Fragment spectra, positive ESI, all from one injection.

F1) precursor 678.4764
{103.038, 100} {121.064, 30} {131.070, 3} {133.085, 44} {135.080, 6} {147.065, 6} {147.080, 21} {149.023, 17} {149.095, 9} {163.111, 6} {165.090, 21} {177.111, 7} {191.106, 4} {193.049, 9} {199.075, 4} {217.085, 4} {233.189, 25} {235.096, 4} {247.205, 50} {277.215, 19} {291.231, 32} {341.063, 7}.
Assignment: C35H68NO11+; most likely C35H64O11 as [M+NH4]+. No structure assigned. tR 14.6 min.
Ranked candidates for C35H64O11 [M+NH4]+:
CCCCCCCCCc1ccc(OCCOCCOCCOCCOCCOCCOCCOCCOCCOCCO)cc1, p=44%
something else, p=56%
Assigned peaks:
m/z 291.231 C19H31O2+
m/z 277.215 C18H29O2+
m/z 247.205 C17H27O+
m/z 235.096 C13H15O4+
m/z 233.189 C16H25O+
m/z 217.085 C13H13O3+
m/z 193.049 C10H9O4+
m/z 177.111 C8H17O4+
m/z 165.090 C10H13O2+
m/z 163.111 C11H15O+
m/z 149.095 C10H13O+
m/z 149.023 C8H5O3+
m/z 147.080 C10H11O+
m/z 147.065 C6H11O4+
m/z 135.080 C9H11O+
m/z 133.085 C6H13O3+
m/z 121.064 C8H9O+
m/z 103.038 C4H7O3+

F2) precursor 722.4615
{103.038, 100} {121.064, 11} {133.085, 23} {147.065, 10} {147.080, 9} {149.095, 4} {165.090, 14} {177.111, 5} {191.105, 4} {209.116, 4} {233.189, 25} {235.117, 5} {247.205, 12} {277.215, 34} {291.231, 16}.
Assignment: Tentatively CC(C)(C)CC(C)(C)c1ccc(OCCOCCOCCOCCOCCOCCOCCOCCOCCOCCOCC(=O)O)cc1 (C36H64O13, [M+NH4]+). tR 14.7 min.
Ranked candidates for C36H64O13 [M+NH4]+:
CC(C)(C)CC(C)(C)c1ccc(OCCOCCOCCOCCOCCOCCOCCOCCOCCOCCOCC(=O)O)cc1, p=54%
CCCCCCCCc1ccc(OCCOCCOCCOCCOCCOCCOCCOCCOCCOCCOCC(=O)O)cc1, p=14%
something else, p=32%
Assigned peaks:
m/z 291.231 C19H31O2+
m/z 277.215 C18H29O2+
m/z 247.205 C17H27O+
m/z 235.117 C10H19O6+
m/z 233.189 C16H25O+
m/z 209.116 C12H17O3+
m/z 177.111 C8H17O4+
m/z 165.090 C10H13O2+
m/z 149.095 C10H13O+
m/z 147.080 C10H11O+
m/z 147.065 C6H11O4+
m/z 133.085 C6H13O3+
m/z 121.064 C8H9O+
m/z 103.038 C4H7O3+

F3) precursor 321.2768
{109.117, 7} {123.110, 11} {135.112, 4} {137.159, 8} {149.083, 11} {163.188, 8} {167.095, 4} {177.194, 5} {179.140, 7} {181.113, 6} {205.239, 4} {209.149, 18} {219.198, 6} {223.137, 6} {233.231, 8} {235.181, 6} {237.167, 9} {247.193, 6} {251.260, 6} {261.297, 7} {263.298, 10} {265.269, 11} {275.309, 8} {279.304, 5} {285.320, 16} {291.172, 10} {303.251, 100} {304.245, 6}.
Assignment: Composition C21H37O2+; not identified further. A better scan would help confirm this. Some main peaks are unassigned, so the spectrum may be mixed. tR 14.8 min.

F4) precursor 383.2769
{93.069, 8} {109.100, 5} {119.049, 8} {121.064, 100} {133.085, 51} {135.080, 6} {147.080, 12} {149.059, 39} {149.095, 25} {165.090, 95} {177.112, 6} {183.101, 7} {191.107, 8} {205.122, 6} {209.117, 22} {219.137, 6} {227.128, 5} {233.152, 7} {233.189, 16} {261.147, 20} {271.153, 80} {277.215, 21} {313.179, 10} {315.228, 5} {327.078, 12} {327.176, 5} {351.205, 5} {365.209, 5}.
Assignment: Likely Triton X-45(n=4), CC(C)(C)CC(C)(C)c1ccc(OCCOCCOCCOCCO)cc1 (C22H38O5, [M+H]+). Class: Benzene and substituted derivatives. tR 14.9 min.
Ranked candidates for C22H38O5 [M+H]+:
Triton X-45(n=4), CC(C)(C)CC(C)(C)c1ccc(OCCOCCOCCOCCO)cc1, p=75%
something else, p=25%
Assigned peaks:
m/z 277.215 C18H29O2+ (*CCOCCOc1ccc(C(C)(C)CC(C)(C)C)cc1)
m/z 271.153 C14H23O5+ (*c1ccc(OCCOCCOCCOCCO)cc1)
m/z 233.189 C16H25O+ (*CCOc1ccc(C(C)(C)CC(C)(C)C)cc1)
m/z 209.117 C12H17O3+
m/z 205.122 C13H17O2+
m/z 191.107 C12H15O2+
m/z 183.101 C10H15O3+
m/z 165.090 C10H13O2+
m/z 149.095 C10H13O+
m/z 149.059 C9H9O2+
m/z 147.080 C10H11O+
m/z 135.080 C9H11O+
m/z 121.064 C8H9O+
m/z 119.049 C8H7O+
m/z 109.100 C8H13+
m/z 93.069 C7H9+

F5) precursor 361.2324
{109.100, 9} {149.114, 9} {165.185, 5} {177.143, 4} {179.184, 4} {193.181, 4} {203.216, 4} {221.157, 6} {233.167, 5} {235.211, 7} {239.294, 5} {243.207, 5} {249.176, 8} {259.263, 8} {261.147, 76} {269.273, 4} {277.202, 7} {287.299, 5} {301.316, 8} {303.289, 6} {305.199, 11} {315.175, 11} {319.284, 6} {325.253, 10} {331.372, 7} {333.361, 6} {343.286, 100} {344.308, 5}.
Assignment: Composition C20H34NaO4+; not identified further. This ion alone may not settle the call. tR 15.0 min.

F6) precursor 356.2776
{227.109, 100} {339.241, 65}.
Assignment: Composition C20H38NO4+; not identified further. A better scan would help confirm this. Some main peaks are unassigned, so the spectrum may be mixed. tR 15.0 min.

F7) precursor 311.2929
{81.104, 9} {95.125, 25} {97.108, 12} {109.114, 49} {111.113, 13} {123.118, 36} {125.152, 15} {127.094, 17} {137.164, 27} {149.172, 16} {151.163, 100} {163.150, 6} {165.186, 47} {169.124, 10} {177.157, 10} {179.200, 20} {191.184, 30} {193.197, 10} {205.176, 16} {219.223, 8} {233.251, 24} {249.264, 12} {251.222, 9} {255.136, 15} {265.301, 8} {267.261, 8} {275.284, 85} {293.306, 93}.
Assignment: Ion formula probably C20H39O2+. Some main peaks are unassigned, so the spectrum may be mixed. tR 15.0 min.

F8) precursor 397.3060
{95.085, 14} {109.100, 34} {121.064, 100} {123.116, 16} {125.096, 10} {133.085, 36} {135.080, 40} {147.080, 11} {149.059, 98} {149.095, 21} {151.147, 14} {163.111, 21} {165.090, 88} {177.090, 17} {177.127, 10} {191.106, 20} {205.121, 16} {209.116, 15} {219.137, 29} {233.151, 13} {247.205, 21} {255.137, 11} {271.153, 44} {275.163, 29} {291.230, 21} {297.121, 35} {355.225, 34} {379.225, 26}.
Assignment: Small ions: 163.111 C11H15O+, 151.147 C11H19+, 149.095 C10H13O+, 135.080 C9H11O+, 133.085 C6H13O3+, 125.096 C8H13O+, 123.116 C9H15+, 121.064 C8H9O+, 109.100 C8H13+, 95.085 C7H11+. Often a marker: 133.085 (polyethylene glycol unit); isomers are possible. No confident formula. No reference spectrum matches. tR 15.0 min.

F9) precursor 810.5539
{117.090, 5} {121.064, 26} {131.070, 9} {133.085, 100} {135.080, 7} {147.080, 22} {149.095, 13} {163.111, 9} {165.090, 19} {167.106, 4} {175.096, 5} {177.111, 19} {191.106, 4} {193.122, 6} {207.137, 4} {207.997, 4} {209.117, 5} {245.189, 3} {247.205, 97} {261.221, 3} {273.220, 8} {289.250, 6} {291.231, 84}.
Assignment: [M+NH4]+ of C41H76O14; a weak lead is CCCCCCCCCc1ccc(OCCOCCOCCOCCOCCOCCOCCOCCOCCOCCOCCOCCOCCO)cc1 or something close to it. Class: Phenol ethers. tR 15.0 min.
Ranked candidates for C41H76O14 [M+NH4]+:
CCCCCCCCCc1ccc(OCCOCCOCCOCCOCCOCCOCCOCCOCCOCCOCCOCCOCCO)cc1, p=38%
CCC(C)CCC(CC)c1ccc(OCCOCCOCCOCCOCCOCCOCCOCCOCCOCCOCCOCCOCCO)cc1, p=6%
CCCCCCC(C)(C)c1ccc(OCCOCCOCCOCCOCCOCCOCCOCCOCCOCCOCCOCCOCCO)cc1, p=5%
CCCCCC(C)(CC)c1ccc(OCCOCCOCCOCCOCCOCCOCCOCCOCCOCCOCCOCCOCCO)cc1, p=4%
something else, p=47%
Assigned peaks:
m/z 291.231 C19H31O2+
m/z 289.250 C20H33O+
m/z 273.220 C19H29O+
m/z 247.205 C17H27O+
m/z 209.117 C12H17O3+
m/z 193.122 C12H17O2+
m/z 191.106 C12H15O2+
m/z 177.111 C8H17O4+
m/z 175.096 C8H15O4+
m/z 165.090 C10H13O2+
m/z 163.111 C11H15O+
m/z 149.095 C10H13O+
m/z 147.080 C10H11O+
m/z 135.080 C9H11O+
m/z 133.085 C6H13O3+
m/z 131.070 C6H11O3+
m/z 121.064 C8H9O+
m/z 117.090 C6H13O2+

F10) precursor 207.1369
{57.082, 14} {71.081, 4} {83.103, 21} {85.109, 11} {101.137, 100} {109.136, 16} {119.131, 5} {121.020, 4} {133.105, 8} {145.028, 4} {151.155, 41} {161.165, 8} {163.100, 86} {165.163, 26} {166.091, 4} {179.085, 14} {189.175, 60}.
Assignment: Ion formula probably C13H19O2+. Possibly formed in the source. Some main peaks are unassigned, so the spectrum may be mixed. tR 15.1 min.

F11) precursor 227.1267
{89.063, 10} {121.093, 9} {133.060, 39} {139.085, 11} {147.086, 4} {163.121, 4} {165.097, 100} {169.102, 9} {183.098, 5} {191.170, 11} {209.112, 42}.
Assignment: Composition C12H19O4+; not identified further. A better scan would help confirm this. Some main peaks are unassigned, so the spectrum may be mixed. tR 15.1 min.

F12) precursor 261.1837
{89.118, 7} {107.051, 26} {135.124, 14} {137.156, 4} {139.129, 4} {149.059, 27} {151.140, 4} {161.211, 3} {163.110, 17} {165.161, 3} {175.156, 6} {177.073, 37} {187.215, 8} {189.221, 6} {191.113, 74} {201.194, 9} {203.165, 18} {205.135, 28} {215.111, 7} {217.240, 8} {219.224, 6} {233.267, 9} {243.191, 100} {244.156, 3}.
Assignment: Composition C17H25O2+; not identified further. A better scan would help confirm this. Some main peaks are unassigned, so the spectrum may be mixed. tR 15.1 min.

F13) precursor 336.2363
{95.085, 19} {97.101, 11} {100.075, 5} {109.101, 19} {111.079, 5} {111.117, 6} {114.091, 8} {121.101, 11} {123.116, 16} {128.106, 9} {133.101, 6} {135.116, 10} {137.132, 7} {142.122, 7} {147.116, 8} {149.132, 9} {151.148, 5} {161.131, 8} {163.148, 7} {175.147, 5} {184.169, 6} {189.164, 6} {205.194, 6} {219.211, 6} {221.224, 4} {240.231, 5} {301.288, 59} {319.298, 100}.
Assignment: Small ions: 163.148 C12H19+, 161.131 C12H17+, 151.148 C11H19+, 149.132 C11H17+, 147.116 C11H15+, 142.122 C8H16NO+, 137.132 C10H17+, 135.116 C10H15+, 133.101 C10H13+, 128.106 C7H14NO+, 123.116 C9H15+, 121.101 C9H13+, 114.091 C6H12NO+, 111.117 C8H15+, 109.101 C8H13+, 97.101 C7H13+, 95.085 C7H11+. No confident formula. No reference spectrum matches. tR 15.1 min.

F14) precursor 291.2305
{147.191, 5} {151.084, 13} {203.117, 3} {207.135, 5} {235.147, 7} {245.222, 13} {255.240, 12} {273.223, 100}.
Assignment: Ion formula probably C19H31O2+. tR 15.2 min.

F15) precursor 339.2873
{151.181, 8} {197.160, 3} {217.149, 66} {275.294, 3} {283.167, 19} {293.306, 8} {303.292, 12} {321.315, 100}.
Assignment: Composition C21H39O3+; not identified further. A better scan would help confirm this. Some main peaks are unassigned, so the spectrum may be mixed. tR 15.2 min.

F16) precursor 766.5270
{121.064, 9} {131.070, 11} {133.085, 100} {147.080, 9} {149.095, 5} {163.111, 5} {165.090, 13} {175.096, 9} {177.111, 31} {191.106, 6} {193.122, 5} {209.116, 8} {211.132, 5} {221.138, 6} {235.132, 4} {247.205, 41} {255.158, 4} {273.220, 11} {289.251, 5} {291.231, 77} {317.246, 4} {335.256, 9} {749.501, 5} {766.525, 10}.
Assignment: [M+NH4]+ of C39H72O13; a weak lead is CCCCCCCCCc1ccc(OCCOCCOCCOCCOCCOCCOCCOCCOCCOCCOCCOCCO)cc1 or something close to it. Class: Phenol ethers. tR 15.2 min.
Ranked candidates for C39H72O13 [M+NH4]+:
CCCCCCCCCc1ccc(OCCOCCOCCOCCOCCOCCOCCOCCOCCOCCOCCOCCO)cc1, p=36%
CCC(C)CCC(CC)c1ccc(OCCOCCOCCOCCOCCOCCOCCOCCOCCOCCOCCOCCO)cc1, p=4%
CCCCCCC(C)(C)c1ccc(OCCOCCOCCOCCOCCOCCOCCOCCOCCOCCOCCOCCO)cc1, p=3%
something else, p=57%
Assigned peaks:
m/z 766.525 C39H76NO13+ (precursor)
m/z 749.501 C39H73O13+ (NH3 lost)
m/z 335.256 C21H35O3+
m/z 291.231 C19H31O2+
m/z 289.251 C20H33O+
m/z 273.220 C19H29O+
m/z 247.205 C17H27O+
m/z 235.132 C14H19O3+
m/z 221.138 C10H21O5+
m/z 211.132 C12H19O3+
m/z 209.116 C12H17O3+
m/z 193.122 C12H17O2+
m/z 191.106 C12H15O2+
m/z 177.111 C8H17O4+
m/z 175.096 C8H15O4+
m/z 165.090 C10H13O2+
m/z 163.111 C11H15O+
m/z 149.095 C10H13O+
m/z 147.080 C10H11O+
m/z 133.085 C6H13O3+
m/z 131.070 C6H11O3+
m/z 121.064 C8H9O+

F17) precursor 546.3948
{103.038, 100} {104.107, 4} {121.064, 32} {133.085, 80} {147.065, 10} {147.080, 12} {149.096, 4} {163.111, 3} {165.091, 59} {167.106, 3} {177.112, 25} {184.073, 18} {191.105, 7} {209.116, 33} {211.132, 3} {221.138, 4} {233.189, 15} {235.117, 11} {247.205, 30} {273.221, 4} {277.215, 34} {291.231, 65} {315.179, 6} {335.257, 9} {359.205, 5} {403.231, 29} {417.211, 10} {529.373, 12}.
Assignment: [M+NH4]+ of C29H52O8; a weak lead is CCCCCCCCCc1ccc(OCCOCCOCCOCCOCCOCCOCCO)cc1 or something close to it. tR 15.2 min.
Ranked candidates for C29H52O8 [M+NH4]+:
CCCCCCCCCc1ccc(OCCOCCOCCOCCOCCOCCOCCO)cc1, p=21%
CCCCCCC(C)(C)c1ccc(OCCOCCOCCOCCOCCOCCOCCO)cc1, p=17%
something else, p=62%
Assigned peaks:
m/z 529.373 C29H53O8+ (NH3 lost)
m/z 403.231 C20H35O8+
m/z 359.205 C18H31O7+
m/z 315.179 C16H27O6+
m/z 291.231 C19H31O2+
m/z 277.215 C18H29O2+
m/z 273.221 C19H29O+
m/z 247.205 C17H27O+
m/z 235.117 C10H19O6+
m/z 233.189 C16H25O+
m/z 209.116 C12H17O3+
m/z 191.105 C12H15O2+
m/z 184.073 C9H12O4+•
m/z 165.091 C10H13O2+
m/z 149.096 C10H13O+
m/z 147.080 C10H11O+
m/z 147.065 C6H11O4+
m/z 121.064 C8H9O+
m/z 103.038 C4H7O3+

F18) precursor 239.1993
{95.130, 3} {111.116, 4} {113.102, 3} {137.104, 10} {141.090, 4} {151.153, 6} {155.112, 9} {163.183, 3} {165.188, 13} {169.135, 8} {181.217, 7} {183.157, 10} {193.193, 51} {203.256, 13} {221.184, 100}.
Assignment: Ion formula probably C15H27O2+. Some main peaks are unassigned, so the spectrum may be mixed. tR 15.3 min.

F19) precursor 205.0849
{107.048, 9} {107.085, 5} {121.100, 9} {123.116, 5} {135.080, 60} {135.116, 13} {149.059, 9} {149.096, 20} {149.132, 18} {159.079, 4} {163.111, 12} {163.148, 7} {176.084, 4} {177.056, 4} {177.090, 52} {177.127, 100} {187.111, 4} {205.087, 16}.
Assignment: Ion formula probably C12H13O3+. tR 15.3 min.

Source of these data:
Species: Homo sapiens
Acquired on: LTQ Orbitrap Velos
Preparation in this study: MPLEx chloroform/methanol extraction, lipid (organic) phase analysed by LC-MS/MS on LTQ Orbitrap Velos, HSS T3 column, positive mode.
Method: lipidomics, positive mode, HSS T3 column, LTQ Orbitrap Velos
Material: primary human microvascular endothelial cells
Extract: MPLEx chloroform phase (lipids)
Time: 36 h
Treatment: icMERS-CoV infection
Study: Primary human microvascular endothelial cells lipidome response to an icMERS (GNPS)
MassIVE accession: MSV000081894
